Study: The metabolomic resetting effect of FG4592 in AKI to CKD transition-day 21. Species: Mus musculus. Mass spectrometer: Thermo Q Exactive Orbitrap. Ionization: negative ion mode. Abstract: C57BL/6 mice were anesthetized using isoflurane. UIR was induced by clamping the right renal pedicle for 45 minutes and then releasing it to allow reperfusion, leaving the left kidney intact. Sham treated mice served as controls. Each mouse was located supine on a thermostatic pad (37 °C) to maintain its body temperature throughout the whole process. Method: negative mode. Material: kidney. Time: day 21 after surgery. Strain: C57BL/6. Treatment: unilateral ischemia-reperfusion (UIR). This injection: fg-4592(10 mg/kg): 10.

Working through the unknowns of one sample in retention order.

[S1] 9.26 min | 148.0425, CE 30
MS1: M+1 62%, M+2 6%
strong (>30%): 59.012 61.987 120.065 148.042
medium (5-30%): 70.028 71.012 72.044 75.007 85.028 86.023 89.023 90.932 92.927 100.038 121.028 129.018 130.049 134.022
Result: Mass differences fit CH4S to 100.038. Fragments with one fitting formula: 86.023 C3H4NO2-, 72.044 C3H6NO-, 71.012 C3H3O2-, 70.028 C3H4NO-, 59.012 C2H3O2-.

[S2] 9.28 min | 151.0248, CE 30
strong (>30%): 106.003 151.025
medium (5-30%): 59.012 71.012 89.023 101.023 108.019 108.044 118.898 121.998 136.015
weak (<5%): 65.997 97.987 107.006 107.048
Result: Mass differences fit CH3NO to 106.003. Candidate ion formulas, none certain: C5H3N4O2- (score 0.70, explains 71%). Assuming C5H3N4O2-: main product ions: 121.998 C4N3O2-, 108.019 C4H2N3O-, 106.003 C4N3O-, 65.997 C3NO-. The spectrum may be mixed.

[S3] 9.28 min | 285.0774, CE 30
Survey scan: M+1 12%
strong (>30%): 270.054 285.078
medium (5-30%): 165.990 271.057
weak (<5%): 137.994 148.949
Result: Likely iron adduct ion: FeC13H20NONa-.

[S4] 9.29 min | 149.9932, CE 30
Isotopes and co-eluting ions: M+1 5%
strong (>30%): 106.003 [C4N3O- (CO2 lost)] 149.993 [C5N3O3- (precursor)]
medium (5-30%): 97.987 108.019 118.898 121.998 [C4N3O2- (CO lost)]
weak (<5%): 71.012 89.023 101.022 107.006
Result: C5N3O3-; most likely C5HN3O3 as [M-H]-. No structure assigned.
Ranked candidates for C5HN3O3 [M-H]-: [1,3]oxazolo[5,4-d]pyrimidine-2,5-dione, O=C1N=CC2=NC(=O)OC2=N1: 6% | [1,2]oxazolo[3,4-d]pyridazine-3,7-dione, O=C1N=NC=C2C(=O)ON=C12: 5% | not listed: 89%

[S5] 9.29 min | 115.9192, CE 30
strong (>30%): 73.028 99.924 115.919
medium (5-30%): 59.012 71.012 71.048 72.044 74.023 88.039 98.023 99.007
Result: No confident match or formula. The spectrum may be mixed.

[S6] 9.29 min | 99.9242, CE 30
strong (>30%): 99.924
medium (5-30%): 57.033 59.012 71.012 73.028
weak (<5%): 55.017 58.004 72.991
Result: No confident match or formula.

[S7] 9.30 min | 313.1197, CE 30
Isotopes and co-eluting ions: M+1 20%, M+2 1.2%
strong (>30%): 285.125 [C16H17N2O3- (CO lost)] 313.120 [C17H17N2O4- (precursor)]
medium (5-30%): 122.060 [C7H8NO-] 134.046 [C4H8NO4-] 213.103 [C13H13N2O-] 241.098 [C14H13N2O2- (C3H4O2 lost)] 241.134 [C15H17N2O- (C2O3 lost)] 251.119 [C16H15N2O- (CH2O3 lost)] 269.130 [C16H17N2O2- (CO2 lost)] 286.128
weak (<5%): 59.012 61.987 160.063 267.114 [C16H15N2O2- (CH2O2 lost)]
Result: Best ion formula, uncertain: C17H17N2O4-.

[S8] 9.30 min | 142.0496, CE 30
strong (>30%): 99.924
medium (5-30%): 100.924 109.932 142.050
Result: Likely inorganic or metal-containing ion. The spectrum may be mixed.

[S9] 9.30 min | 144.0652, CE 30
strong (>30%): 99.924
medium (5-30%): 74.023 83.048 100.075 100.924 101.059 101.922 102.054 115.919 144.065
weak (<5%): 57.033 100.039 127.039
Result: The ion is C6H10NO3-. Some main peaks are unassigned, so the spectrum may be mixed. The spectrum may be mixed.

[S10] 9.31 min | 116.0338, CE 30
strong (>30%): 73.028 [C3H5O2- (HNCO lost)] 99.924
medium (5-30%): 59.012 [C2H3O2- (C2H3NO lost)] 71.048 72.044 [C3H6NO- (CO2 lost)] 74.023 [C2H4NO2- (C2H2O lost)] 88.039 [C3H6NO2- (CO lost)] 98.023 [C4H4NO2- (H2O lost)] 99.007 [C4H3O3- (NH3 lost)] 116.034 [C4H6NO3- (precursor)]
weak (<5%): 71.012 [C3H3O2- (CH3NO lost)]
Result: Best ion formula, uncertain: C4H6NO3-. Possibly formed in the source. The spectrum may be mixed.

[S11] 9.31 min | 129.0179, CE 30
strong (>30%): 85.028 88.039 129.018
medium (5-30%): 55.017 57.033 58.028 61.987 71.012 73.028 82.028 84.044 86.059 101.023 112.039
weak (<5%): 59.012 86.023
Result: Best ion formula, uncertain: C5H5O4-. Possibly formed in the source. The spectrum may be mixed.

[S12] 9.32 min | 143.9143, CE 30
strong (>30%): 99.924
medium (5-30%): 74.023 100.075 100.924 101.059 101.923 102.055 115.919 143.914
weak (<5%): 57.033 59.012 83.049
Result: Mass differences fit CO2 to 99.924. The spectrum may be mixed.

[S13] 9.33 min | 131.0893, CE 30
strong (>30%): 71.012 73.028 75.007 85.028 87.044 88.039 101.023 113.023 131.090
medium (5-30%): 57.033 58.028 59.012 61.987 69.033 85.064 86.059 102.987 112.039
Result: Best ion formula, uncertain: C6H12NO2-. What was isolated is the M+1 isotope of that ion. The spectrum may be mixed.

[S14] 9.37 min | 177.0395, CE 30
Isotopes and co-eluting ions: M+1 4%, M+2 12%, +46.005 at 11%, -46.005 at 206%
strong (>30%): 87.007 [C3H3O3- (C3H6O3 lost)] 129.018 [C5H5O4- (CH4O2 lost)] 134.060
medium (5-30%): 58.917 59.012 [C2H3O2-] 71.012 [C3H3O2-] 80.049 85.028 [C4H5O2- (C2H4O4 lost)] 89.023 [C3H5O3- (C3H4O3 lost)] 133.028 162.030 177.042
Result: The ion is C6H9O6-.

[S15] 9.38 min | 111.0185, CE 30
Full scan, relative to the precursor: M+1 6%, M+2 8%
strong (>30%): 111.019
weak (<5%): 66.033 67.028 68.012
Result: C4H3N2O2-; most likely C4H4N2O2 as [M-H]-. No structure assigned.

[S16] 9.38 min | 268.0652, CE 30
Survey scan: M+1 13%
strong (>30%): 268.065 [C12H14NO4S- (precursor)]
medium (5-30%): 79.956 188.107 [C12H14NO- (SO3 lost)] 252.033 [C11H10NO4S- (CH4 lost)]
weak (<5%): 59.012 [C2H3O2-] 74.023 [C2H4NO2-] 74.036 113.023 [C5H5O3-] 188.987 243.967
Result: Best ion formula, uncertain: C12H14NO4S-. This scan alone may not settle the call.
Ranked candidates for C12H15NO4S [M-H]-: CC1=CC(C)(C)Nc2ccc(OS(=O)(=O)O)cc21 (in silico): 11% | not listed: 89%

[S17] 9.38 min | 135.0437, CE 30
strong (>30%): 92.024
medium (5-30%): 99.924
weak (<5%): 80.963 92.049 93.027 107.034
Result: C8H7O2-; most likely C8H8O2 as [M-H]-. No structure assigned. The spectrum may be mixed.

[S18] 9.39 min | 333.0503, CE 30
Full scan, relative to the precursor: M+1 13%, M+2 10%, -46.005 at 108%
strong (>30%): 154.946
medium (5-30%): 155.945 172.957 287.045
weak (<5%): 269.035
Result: Likely inorganic or metal-containing ion.

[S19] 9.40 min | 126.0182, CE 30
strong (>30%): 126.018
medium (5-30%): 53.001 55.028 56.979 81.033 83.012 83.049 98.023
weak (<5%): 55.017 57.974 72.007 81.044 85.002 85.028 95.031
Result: C5H4NO3-; most likely C5H5NO3 as [M-H]-. No structure assigned. The spectrum may be mixed.

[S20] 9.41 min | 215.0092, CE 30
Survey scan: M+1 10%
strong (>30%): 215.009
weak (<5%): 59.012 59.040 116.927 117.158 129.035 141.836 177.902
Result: Likely inorganic or metal-containing ion. This scan alone may not settle the call.

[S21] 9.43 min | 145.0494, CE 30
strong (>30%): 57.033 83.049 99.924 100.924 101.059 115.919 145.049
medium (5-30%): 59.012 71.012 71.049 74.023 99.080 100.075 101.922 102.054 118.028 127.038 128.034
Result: Mass differences fit H2O to 127.038, CO2 to 101.059. Fragments with one fitting formula: 71.012 C3H3O2-, 59.012 C2H3O2-, 57.033 C3H5O-. The spectrum may be mixed.

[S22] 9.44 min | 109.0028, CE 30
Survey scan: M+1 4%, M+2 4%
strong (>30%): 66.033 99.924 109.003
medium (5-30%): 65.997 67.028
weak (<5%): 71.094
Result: Best ion formula, uncertain: C4HN2O2-. Possibly formed in the source.

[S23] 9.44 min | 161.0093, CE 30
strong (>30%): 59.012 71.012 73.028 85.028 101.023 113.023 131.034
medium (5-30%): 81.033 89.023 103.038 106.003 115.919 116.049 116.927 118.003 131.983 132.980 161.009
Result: Candidate ion formulas, none certain: C5H5O6- (score 0.79, explains 58%). Assuming C5H5O6-: assigned ions: 89.023 C3H5O3-, 73.028 C3H5O2-, 71.012 C3H3O2-, 59.012 C2H3O2-. The spectrum may be mixed.

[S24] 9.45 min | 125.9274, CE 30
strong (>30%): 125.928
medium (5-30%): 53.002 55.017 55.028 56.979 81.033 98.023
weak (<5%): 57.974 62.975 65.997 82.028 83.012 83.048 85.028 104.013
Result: Unassigned. The spectrum may be mixed.

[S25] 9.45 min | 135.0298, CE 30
strong (>30%): 92.024 [C4H2N3- (HNCO lost)] 135.030 [C5H3N4O- (precursor)]
weak (<5%): 92.049 99.924 107.035
Result: The ion is C5H3N4O-. This scan alone may not settle the call. The spectrum may be mixed.
